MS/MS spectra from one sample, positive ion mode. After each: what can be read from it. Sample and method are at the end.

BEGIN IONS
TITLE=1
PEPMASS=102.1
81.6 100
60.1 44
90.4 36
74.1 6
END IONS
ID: Best ion formula, uncertain: C5H12NO+. tR 31.8 min. CE 35.

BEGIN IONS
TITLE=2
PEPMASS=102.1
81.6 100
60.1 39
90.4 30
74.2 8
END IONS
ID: Best ion formula, uncertain: C5H12NO+. This scan alone may not settle the call. tR 31.8 min. CE 35.

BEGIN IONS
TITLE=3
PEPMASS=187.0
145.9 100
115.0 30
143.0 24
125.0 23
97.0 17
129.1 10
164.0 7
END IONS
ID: Reads as inorganic or metal-containing ion. This scan alone may not settle the call. Estimated probability 0.78. tR 31.8 min. CE 35.

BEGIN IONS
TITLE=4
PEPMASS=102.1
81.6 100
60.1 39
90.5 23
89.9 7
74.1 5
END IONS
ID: Best ion formula, uncertain: C5H12NO+. This scan alone may not settle the call. tR 31.9 min. CE 35.

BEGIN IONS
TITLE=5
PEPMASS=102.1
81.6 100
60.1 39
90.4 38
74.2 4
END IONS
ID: Best ion formula, uncertain: C5H12NO+. This scan alone may not settle the call. tR 32.0 min. CE 35.

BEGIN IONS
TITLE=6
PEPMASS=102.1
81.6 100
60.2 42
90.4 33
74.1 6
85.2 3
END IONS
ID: Best ion formula, uncertain: C5H12NO+. This scan alone may not settle the call. tR 32.1 min. CE 35.

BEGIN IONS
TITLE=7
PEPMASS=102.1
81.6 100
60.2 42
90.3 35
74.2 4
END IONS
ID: Best ion formula, uncertain: C5H12NO+. This scan alone may not settle the call. tR 32.2 min. CE 35.

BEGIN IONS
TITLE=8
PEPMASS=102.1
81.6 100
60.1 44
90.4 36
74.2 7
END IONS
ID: Best ion formula, uncertain: C5H12NO+. This scan alone may not settle the call. tR 32.3 min. CE 35.

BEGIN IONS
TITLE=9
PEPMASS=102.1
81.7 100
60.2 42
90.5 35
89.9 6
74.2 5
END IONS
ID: Best ion formula, uncertain: C5H12NO+. This scan alone may not settle the call. tR 32.4 min. CE 35.

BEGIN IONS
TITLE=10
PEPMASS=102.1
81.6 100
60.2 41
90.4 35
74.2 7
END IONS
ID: Best ion formula, uncertain: C5H12NO+. This scan alone may not settle the call. tR 32.4 min. CE 35.

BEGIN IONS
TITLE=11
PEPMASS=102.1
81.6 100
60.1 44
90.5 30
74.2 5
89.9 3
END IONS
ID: Best ion formula, uncertain: C5H12NO+. This scan alone may not settle the call. tR 32.4 min. CE 35.

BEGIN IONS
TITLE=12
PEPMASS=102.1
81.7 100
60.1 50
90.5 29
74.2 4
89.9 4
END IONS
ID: Best ion formula, uncertain: C5H12NO+. This scan alone may not settle the call. tR 32.6 min. CE 35.

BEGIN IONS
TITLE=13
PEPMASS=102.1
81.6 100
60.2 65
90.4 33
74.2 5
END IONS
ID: The ion is C5H12NO+. This scan alone may not settle the call. tR 32.7 min. CE 35.

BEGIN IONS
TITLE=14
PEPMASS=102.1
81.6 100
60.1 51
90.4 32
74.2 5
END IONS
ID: The ion is C5H12NO+. This scan alone may not settle the call. tR 32.8 min. CE 35.

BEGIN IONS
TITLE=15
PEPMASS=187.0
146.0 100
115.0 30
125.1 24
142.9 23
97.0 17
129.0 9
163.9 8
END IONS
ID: Reads as inorganic or metal-containing ion. Estimated probability 0.65. tR 32.8 min. CE 35.

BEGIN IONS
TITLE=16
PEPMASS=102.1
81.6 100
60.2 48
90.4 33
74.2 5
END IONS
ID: The ion is C5H12NO+. This scan alone may not settle the call. tR 32.9 min. CE 35.

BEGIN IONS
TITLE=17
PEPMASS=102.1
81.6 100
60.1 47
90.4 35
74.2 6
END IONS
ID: The ion is C5H12NO+. This scan alone may not settle the call. tR 32.9 min. CE 35.

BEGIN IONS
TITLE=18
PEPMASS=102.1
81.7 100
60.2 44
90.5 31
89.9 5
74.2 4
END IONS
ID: The ion is C5H12NO+. This scan alone may not settle the call. tR 33.0 min. CE 35.

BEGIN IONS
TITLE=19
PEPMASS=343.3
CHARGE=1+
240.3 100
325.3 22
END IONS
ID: Best ion formula, uncertain: C19H39N2O3+. This scan alone may not settle the call. Estimated probability 0.90. tR 33.0 min. CE 35.

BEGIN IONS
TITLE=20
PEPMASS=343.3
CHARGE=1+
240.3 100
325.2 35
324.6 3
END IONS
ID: Best ion formula, uncertain: C19H39N2O3+. This scan alone may not settle the call. Estimated probability 0.73. tR 33.0 min. CE 35.

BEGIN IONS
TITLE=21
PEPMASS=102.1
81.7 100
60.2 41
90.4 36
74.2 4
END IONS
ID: Best ion formula, uncertain: C5H12NO+. This scan alone may not settle the call. tR 33.1 min. CE 35.

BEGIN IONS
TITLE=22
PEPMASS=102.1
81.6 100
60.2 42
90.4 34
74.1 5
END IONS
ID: Best ion formula, uncertain: C5H12NO+. This scan alone may not settle the call. tR 33.2 min. CE 35.

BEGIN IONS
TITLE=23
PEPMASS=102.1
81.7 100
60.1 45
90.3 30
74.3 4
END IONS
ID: Best ion formula, uncertain: C5H12NO+. This scan alone may not settle the call. tR 33.2 min. CE 35.

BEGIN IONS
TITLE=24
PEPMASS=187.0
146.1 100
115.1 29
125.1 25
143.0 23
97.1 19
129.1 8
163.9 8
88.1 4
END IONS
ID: Reads as inorganic or metal-containing ion. This scan alone may not settle the call. Estimated probability 0.78. tR 33.3 min. CE 35.

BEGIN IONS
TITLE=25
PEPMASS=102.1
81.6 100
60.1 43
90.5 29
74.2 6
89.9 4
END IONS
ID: Best ion formula, uncertain: C5H12NO+. This scan alone may not settle the call. tR 33.3 min. CE 35.

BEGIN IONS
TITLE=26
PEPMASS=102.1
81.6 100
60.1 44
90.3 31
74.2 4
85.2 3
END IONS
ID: Best ion formula, uncertain: C5H12NO+. This scan alone may not settle the call. tR 33.4 min. CE 35.

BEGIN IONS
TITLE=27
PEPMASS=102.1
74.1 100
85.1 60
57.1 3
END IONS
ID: Best ion formula, uncertain: C5H12NO+. This scan alone may not settle the call. tR 33.4 min. CE 35.

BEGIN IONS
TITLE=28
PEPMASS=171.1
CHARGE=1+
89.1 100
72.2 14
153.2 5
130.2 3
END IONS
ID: Best ion formula, uncertain: C9H19N2O+. Estimated probability 0.74. tR 33.5 min. CE 35.

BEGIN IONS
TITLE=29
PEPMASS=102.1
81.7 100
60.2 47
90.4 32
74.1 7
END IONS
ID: Best ion formula, uncertain: C5H12NO+. This scan alone may not settle the call. tR 33.5 min. CE 35.

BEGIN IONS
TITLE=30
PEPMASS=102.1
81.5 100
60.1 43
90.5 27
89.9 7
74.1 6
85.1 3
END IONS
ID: Best ion formula, uncertain: C5H12NO+. This scan alone may not settle the call. tR 33.7 min. CE 35.

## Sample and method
Listed for the study as a whole: Physcomitrium patens, blank sample
Mass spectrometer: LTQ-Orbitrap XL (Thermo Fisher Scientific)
Run details: tissue: gametophore; strain: Gransden; treatment: 18O treatment; organism: Physcomitrium patens
Title: Physcomitrella patens metabolite analysis using stable isotopes
